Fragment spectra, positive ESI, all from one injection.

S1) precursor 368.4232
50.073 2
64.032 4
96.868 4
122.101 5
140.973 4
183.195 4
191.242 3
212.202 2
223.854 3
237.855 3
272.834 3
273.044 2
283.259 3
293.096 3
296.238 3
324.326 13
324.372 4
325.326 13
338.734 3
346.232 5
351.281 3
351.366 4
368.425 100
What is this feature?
Tentative composition C25H54N+. This scan alone may not settle the call. It comes off at 713 s.

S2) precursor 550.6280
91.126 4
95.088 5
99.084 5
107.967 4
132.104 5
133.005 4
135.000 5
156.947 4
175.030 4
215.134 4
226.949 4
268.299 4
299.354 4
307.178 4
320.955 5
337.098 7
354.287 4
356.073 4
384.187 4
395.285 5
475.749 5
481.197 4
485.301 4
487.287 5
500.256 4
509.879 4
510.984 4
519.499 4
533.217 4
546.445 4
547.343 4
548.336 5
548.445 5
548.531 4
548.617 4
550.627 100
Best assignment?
Tentative composition C38H80N+. It comes off at 743 s.

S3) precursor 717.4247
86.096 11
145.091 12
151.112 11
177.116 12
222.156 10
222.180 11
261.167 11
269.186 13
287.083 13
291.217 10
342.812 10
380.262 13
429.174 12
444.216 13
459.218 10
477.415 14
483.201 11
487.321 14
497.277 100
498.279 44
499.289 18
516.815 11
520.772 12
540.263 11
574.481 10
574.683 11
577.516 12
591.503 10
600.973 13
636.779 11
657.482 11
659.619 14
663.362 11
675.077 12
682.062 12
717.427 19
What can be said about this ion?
By mass alone: 151.112 C10H15O+, 86.096 C5H12N+. No confident formula. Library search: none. It comes off at 729 s.

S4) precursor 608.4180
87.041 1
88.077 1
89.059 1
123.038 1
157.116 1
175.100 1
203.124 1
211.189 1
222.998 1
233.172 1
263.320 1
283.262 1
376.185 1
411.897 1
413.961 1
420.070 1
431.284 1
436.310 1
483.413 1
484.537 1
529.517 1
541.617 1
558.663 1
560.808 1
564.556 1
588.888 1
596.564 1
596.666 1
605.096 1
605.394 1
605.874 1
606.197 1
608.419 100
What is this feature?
Tentative composition C36H60NNaO3P+. Another ion of the same compound would help confirm this. It comes off at 714 s.

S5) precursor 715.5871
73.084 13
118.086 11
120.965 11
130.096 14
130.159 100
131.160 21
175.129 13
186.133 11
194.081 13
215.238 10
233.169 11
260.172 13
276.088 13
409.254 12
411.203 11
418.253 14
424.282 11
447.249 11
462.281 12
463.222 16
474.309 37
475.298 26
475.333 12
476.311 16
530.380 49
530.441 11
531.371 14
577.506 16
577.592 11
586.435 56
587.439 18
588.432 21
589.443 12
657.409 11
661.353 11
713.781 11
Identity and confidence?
By mass alone: 130.159 C8H20N+, 118.086 C5H12NO2+. No confident formula. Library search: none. It comes off at 714 s.

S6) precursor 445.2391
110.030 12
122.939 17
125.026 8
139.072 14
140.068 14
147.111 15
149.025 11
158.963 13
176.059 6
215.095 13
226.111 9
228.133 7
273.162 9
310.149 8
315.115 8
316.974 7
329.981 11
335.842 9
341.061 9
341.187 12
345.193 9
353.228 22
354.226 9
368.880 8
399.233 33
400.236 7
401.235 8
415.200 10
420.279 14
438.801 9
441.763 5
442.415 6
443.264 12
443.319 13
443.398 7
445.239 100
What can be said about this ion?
Mass differences fit CH2O2 to 399.233. By mass alone: 147.111 C6H15N2O2+. No confident formula. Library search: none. It comes off at 774 s.

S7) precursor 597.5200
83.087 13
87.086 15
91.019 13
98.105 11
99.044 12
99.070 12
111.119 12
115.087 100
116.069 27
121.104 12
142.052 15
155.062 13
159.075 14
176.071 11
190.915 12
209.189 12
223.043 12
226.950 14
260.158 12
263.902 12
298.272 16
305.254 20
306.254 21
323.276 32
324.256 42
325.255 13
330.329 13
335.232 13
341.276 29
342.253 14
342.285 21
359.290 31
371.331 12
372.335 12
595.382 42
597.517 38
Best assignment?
By mass alone: 116.069 C5H10NO2+, 115.087 C5H11N2O+. No confident formula. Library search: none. It comes off at 726 s.

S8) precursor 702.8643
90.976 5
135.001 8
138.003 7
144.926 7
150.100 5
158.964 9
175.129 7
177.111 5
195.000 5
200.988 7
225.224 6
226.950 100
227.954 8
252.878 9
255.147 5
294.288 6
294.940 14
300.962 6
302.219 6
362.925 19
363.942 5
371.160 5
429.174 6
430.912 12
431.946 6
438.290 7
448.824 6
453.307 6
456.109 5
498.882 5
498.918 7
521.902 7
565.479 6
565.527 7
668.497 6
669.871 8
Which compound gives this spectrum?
Probably not a sample metabolite as such: salt cluster ion, C10H6O16F6Na9+. This scan alone may not settle the call. (p = 0.89). It comes off at 791 s.

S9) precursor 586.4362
115.089 6
121.068 7
139.075 5
176.154 5
216.922 5
226.135 6
242.284 4 C16H36N+
284.260 5
300.283 5
307.149 5
327.304 5 C24H39+
342.219 8 C18H33NO3P+
355.826 5
362.183 7
362.247 6
411.353 5
418.249 53 C24H37NO3P+
419.255 9
420.275 6
437.420 5
458.800 5
474.310 100 C28H45NO3P+
475.315 32
475.401 6
475.408 7
476.311 9
477.323 5
530.368 30
530.431 8
531.378 12
532.372 6
547.360 6
584.262 6
584.373 5
584.518 6
586.438 16 C36H61NO3P+ (precursor)
Annotation?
C36H61NO3P+; most likely C36H60NO3P as [M+H]+. No structure assigned. Class: Benzene and substituted derivatives. This scan alone may not settle the call. (p = 0.76). It comes off at 713 s.

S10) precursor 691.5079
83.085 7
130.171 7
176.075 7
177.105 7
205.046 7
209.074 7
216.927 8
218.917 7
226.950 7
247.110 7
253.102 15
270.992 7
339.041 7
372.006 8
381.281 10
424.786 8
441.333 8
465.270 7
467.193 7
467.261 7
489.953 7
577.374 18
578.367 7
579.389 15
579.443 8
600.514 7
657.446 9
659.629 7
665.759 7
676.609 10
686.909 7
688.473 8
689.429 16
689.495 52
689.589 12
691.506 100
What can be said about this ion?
Tentative composition C39H72NaO8+. Another ion of the same compound would help confirm this. It comes off at 749 s.

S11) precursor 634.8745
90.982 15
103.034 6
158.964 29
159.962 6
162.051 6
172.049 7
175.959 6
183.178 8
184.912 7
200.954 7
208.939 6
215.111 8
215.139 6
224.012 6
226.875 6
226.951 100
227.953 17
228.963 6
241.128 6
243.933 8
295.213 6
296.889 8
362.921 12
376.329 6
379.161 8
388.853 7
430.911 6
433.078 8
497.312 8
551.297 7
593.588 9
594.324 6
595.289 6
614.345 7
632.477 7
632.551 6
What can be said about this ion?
Reads as inorganic or metal-containing ion. This scan alone may not settle the call. (p = 0.78). It comes off at 793 s.

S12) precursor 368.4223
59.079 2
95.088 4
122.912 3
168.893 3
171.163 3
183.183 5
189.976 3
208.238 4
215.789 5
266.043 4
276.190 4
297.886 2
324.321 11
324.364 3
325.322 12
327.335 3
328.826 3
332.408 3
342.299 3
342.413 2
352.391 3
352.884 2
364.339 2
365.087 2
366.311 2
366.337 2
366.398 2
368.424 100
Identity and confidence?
Tentative composition C25H54N+. This scan alone may not settle the call. It comes off at 777 s.

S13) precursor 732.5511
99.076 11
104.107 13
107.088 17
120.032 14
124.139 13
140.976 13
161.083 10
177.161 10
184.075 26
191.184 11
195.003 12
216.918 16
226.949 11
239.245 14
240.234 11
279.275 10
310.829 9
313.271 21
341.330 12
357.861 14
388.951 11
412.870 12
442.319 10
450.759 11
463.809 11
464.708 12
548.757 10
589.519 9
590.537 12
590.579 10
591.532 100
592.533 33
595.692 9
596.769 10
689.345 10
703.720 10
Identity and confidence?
Tentative composition C40H79NO8P+. It comes off at 795 s.

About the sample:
Species: Achromobacter xylosoxidans
Instrument: maXis
Preparation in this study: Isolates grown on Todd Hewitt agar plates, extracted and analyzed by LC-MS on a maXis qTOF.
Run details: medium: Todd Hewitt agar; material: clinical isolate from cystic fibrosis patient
Study: CF Strains Todd Hewitt Agar
MassIVE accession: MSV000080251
